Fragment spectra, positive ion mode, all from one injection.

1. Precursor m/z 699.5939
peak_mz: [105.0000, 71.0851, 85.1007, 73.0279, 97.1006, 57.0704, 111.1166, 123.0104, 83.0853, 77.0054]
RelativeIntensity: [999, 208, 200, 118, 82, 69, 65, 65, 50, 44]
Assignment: Tentative composition C42H83O5S+. Confidence 0.89. RT = 11.1 min.
Peak assignments: 57.0704 C4H9+ | 71.0851 C5H11+ | 73.0279 C3H5O2+ | 77.0054 C2H5OS+ | 83.0853 C6H11+ | 85.1007 C6H13+ | 97.1006 C7H13+ | 105.0000 C3H5O2S+ | 111.1166 C8H15+ | 123.0104 C3H7O3S+

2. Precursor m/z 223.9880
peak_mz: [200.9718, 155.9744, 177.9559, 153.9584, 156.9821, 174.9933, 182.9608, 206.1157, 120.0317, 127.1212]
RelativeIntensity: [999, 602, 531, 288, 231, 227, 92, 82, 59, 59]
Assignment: Likely inorganic or metal-containing ion. Confidence 0.80. RT = 9.3 min

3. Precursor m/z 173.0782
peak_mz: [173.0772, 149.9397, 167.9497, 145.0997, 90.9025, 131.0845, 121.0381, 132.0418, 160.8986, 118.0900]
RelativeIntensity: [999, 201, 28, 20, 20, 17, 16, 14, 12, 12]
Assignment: Tentative composition C6H14NaO4+. RT = 7.3 min

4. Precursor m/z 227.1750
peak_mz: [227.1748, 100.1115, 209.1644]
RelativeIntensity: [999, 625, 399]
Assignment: [M+H]+ of C12H22N2O2; best candidate, uncertain: 1,8-diazacyclotetradecane-2,7-dione, O=C1CCCCC(=O)NCCCCCCN1. Confidence 0.64. RT = 7.0 min.
Peak assignments: 100.1115 C6H14N+ | 209.1644 C12H21N2O+ (H2O lost) | 227.1748 C12H23N2O2+ precursor
Chance of each structure for C12H22N2O2 [M+H]+: 1,8-diazacyclotetradecane-2,7-dione, O=C1CCCCC(=O)NCCCCCCN1, p=64% | not listed, p=36%

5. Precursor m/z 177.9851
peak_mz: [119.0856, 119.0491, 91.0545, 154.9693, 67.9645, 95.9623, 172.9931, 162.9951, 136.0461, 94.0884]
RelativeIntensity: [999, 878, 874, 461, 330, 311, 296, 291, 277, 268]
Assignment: Formula: undetermined. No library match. RT = 4.0 min

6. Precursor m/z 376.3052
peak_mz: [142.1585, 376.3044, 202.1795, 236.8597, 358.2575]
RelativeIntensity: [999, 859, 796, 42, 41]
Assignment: Low-mass fragments fit 142.1585 C9H20N+. Ranked ion formulas (unconfirmed): C20H42NO5+ (55% of fragment height). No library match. RT = 5.3 min

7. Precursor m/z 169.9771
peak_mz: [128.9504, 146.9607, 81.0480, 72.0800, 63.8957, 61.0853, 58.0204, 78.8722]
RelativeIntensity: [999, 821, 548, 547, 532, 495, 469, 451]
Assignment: Likely inorganic or metal-containing ion. This scan alone may not settle the call. Confidence 0.78. RT = 9.9 min

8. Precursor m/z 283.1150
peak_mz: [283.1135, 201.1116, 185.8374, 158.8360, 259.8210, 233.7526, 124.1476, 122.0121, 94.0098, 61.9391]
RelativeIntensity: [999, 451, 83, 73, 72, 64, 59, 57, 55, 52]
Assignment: Tentative composition C12H20NaO6+. This scan alone may not settle the call. Confidence 0.74. RT = 6.1 min.
Peak assignments: 201.1116 C10H17O4+ (C2H3NaO2 lost) | 283.1135 C12H20NaO6+ precursor
Chance of each structure for C12H20O6 [M+Na]+: COC1(C)CC(OC(C)=O)OC(C)C1OC(C)=O, p=6% | 2,2-bis(acetyloxymethyl)butyl acetate, CCC(COC(C)=O)(COC(C)=O)COC(C)=O, p=4% | not listed, p=90%

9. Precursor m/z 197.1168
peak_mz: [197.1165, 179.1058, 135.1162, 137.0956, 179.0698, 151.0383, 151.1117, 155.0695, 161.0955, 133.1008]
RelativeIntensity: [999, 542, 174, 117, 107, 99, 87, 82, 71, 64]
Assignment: [M+H]+ of C11H16O3; probably Loliolide, CC1(C)CC(O)CC2(C)OC(=O)C=C12 or a near isomer. Class: Benzofurans. Confidence 0.80. RT = 5.8 min.
Peak assignments: 133.1008 C10H13+ (CH2O2 + H2O lost) | 135.1162 C10H15+ (CH2O3 lost) | 137.0956 C9H13O+ (C2H4O2 lost) | 151.1117 C10H15O+ (CH2O2 lost) | 155.0695 C8H11O3+ (C3H6 lost) | 161.0955 C11H13O+ (2 H2O lost) | 179.1058 C11H15O2+ (H2O lost) | 197.1165 C11H17O3+ precursor
Chance of each structure for C11H16O3 [M+H]+: Loliolide, CC1(C)CC(O)CC2(C)OC(=O)C=C12, p=41% | not listed, p=59%

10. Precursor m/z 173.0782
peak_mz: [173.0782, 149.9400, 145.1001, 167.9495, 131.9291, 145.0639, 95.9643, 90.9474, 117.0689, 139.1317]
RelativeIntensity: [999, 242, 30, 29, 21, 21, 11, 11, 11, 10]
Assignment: Tentative composition C6H14NaO4+. RT = 5.3 min

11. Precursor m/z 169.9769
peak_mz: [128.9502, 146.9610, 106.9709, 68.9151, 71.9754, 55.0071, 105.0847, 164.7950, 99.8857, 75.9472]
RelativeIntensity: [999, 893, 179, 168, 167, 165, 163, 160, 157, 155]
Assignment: Likely inorganic or metal-containing ion. This scan alone may not settle the call. Confidence 0.78. RT = 4.1 min

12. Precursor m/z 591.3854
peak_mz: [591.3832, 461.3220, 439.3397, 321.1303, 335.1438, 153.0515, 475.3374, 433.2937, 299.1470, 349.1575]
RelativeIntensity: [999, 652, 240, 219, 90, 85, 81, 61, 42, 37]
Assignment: Tentative composition C32H56NaO8+. RT = 11.2 min.
Peak assignments: 153.0515 C6H10NaO3+ | 335.1438 C16H24NaO6+ | 591.3832 C32H56NaO8+ precursor

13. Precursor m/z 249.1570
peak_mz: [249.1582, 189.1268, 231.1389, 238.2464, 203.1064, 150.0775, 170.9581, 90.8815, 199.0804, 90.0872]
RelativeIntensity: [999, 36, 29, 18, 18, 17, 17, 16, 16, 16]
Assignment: The ion is C12H22N2NaO2+. Another ion of the same compound would help confirm this. RT = 8.3 min

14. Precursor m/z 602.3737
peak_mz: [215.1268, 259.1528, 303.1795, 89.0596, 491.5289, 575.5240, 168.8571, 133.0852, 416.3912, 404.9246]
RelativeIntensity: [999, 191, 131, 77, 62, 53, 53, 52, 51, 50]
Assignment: Ion C27H56NO13+, likely [M+NH4]+ of C27H52O13; structure open. Class: Organooxygen compounds. Confidence 0.74. RT = 6.0 min.
Peak assignments: 89.0596 C4H9O2+ | 133.0852 C6H13O3+ | 215.1268 C11H19O4+ | 259.1528 C13H23O5+ | 303.1795 C15H27O6+
Chance of each structure for C27H52O13 [M+NH4]+: C#CCOCCOCCOCCOCCOCCOCCOCCOCCOCCOCCOCCOCCO, p=48% | not listed, p=52%

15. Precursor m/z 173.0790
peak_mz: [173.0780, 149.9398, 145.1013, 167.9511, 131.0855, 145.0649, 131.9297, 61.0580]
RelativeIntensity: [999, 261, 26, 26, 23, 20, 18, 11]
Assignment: Tentative composition C6H14NaO4+. RT = 6.0 min

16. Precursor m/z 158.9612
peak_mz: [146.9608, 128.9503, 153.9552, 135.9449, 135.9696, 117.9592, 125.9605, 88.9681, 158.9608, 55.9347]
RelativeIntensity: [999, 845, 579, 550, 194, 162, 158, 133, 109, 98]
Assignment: Likely inorganic or metal-containing ion. Confidence 0.80. RT = 9.0 min

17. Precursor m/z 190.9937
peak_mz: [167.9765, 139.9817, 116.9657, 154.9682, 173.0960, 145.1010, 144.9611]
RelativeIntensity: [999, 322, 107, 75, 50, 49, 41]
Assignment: Likely inorganic or metal-containing ion. Confidence 0.80. RT = 5.1 min

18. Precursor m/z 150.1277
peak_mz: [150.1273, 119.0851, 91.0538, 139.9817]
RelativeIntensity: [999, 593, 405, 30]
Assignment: The ion is C10H16N+. Class: Benzene and substituted derivatives. This scan alone may not settle the call. Confidence 0.98. RT = 9.1 min.
Peak assignments: 91.0538 C7H7+ (C3H9N lost) | 119.0851 C9H11+ (CH5N lost) | 150.1273 C10H16N+ precursor

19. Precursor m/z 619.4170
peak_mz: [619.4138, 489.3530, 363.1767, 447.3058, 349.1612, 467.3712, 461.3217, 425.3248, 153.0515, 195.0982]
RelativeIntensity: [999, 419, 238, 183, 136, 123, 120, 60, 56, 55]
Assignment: Tentative composition C34H60NaO8+. RT = 11.3 min.
Peak assignments: 153.0515 C6H10NaO3+ | 195.0982 C9H16NaO3+ | 349.1612 C17H26NaO6+ | 363.1767 C18H28NaO6+ | 619.4138 C34H60NaO8+ precursor

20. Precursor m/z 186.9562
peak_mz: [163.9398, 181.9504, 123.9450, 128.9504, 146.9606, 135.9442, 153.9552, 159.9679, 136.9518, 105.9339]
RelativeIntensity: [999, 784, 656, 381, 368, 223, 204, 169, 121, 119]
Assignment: Likely inorganic or metal-containing ion. Confidence 0.80. RT = 8.1 min

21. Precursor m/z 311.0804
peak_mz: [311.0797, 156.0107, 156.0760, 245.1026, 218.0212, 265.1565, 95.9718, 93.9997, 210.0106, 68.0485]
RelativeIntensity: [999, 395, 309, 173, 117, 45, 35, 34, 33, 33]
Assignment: [M+H]+ of C12H14N4O4S; best candidate, uncertain: Sulfadimethoxine, COc1cc(NS(=O)(=O)c2ccc(N)cc2)nc(OC)n1. Class: Benzene and substituted derivatives. Confidence 0.66. RT = 5.2 min.
Peak assignments: 68.0485 C4H6N+ | 156.0107 C6H6NO2S+ | 156.0760 C6H10N3O2+ | 218.0212 C6H8N3O4S+ (C6H7N lost) | 245.1026 C12H13N4O2+ (H2O2S lost) | 311.0797 C12H15N4O4S+ precursor
Chance of each structure for C12H14N4O4S [M+H]+: Sulfadimethoxine, COc1cc(NS(=O)(=O)c2ccc(N)cc2)nc(OC)n1, p=66% | Sulfadoxine, COc1ncnc(NS(=O)(=O)c2ccc(N)cc2)c1OC, p=7% | sulphamoprine, COc1cc(OC)nc(NS(=O)(=O)c2ccc(N)cc2)n1, p=6% | not listed, p=21%

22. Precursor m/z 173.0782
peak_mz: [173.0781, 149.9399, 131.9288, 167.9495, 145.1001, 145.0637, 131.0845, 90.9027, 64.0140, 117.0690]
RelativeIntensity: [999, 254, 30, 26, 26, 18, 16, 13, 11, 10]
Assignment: Tentative composition C6H14NaO4+. RT = 4.8 min

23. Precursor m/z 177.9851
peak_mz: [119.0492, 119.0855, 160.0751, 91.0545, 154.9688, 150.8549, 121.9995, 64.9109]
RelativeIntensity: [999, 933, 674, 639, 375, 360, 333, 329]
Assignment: Likely inorganic or metal-containing ion. This scan alone may not settle the call. Confidence 0.75. RT = 4.9 min

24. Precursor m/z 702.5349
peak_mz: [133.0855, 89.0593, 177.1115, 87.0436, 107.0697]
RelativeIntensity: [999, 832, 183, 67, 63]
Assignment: Tentative composition C35H76NO12+. Confidence 0.58. RT = 10.3 min.
Peak assignments: 87.0436 C4H7O2+ | 89.0593 C4H9O2+ | 107.0697 C4H11O3+ | 133.0855 C6H13O3+ | 177.1115 C8H17O4+
Chance of each structure for C35H72O12 [M+NH4]+: CCCCCCCCCCCCCOCCOCCOCCOCCOCCOCCOCCOCCOCCOCCOCCO, p=41% | not listed, p=59%

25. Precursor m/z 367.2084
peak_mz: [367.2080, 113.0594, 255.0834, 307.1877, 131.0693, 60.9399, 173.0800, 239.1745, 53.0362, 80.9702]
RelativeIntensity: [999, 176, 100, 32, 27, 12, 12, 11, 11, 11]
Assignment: Ion C18H32NaO6+, likely [M+Na]+ of C18H32O6; structure open. Confidence 0.84. RT = 9.7 min.
Peak assignments: 113.0594 C6H9O2+ | 131.0693 C6H11O3+ | 173.0800 C8H13O4+ | 255.0834 C10H16NaO6+ | 307.1877 C16H28NaO4+ (C2H4O2 lost) | 367.2080 C18H32NaO6+ precursor

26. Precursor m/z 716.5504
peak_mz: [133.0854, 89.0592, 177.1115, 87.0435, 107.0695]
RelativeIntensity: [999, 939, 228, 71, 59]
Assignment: Ion C36H78NO12+, likely [M+NH4]+ of C36H74O12; structure open. Class: Organooxygen compounds. Confidence 0.74. RT = 10.5 min.
Peak assignments: 87.0435 C4H7O2+ | 89.0592 C4H9O2+ | 107.0695 C4H11O3+ | 133.0854 C6H13O3+ | 177.1115 C8H17O4+
Chance of each structure for C36H74O12 [M+NH4]+: CCCCCCCCCCCCCCOCCOCCOCCOCCOCCOCCOCCOCCOCCOCCOCCO, p=46% | not listed, p=54%

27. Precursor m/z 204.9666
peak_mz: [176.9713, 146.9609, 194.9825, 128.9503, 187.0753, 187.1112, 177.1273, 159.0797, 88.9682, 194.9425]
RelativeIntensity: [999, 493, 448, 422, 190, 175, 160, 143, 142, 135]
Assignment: Likely inorganic or metal-containing ion. Confidence 0.80. RT = 14.5 min

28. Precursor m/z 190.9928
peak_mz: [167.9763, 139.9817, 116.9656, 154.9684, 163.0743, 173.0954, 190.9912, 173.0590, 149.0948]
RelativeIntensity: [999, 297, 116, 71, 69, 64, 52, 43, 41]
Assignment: Likely inorganic or metal-containing ion. Confidence 0.80. RT = 6.3 min

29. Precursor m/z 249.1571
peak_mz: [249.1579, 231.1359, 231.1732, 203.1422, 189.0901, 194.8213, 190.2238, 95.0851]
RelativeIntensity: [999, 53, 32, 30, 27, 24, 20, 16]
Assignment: The ion is C12H22N2NaO2+. Another ion of the same compound would help confirm this. RT = 7.6 min

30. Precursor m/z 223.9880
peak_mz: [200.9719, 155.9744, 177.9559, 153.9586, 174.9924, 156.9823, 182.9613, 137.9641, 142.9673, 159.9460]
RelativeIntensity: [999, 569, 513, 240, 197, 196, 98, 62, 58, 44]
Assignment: Likely inorganic or metal-containing ion. Confidence 0.80. RT = 9.9 min

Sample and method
Acquired on: LTQ Orbitrap Elite
Run type: blank
Title: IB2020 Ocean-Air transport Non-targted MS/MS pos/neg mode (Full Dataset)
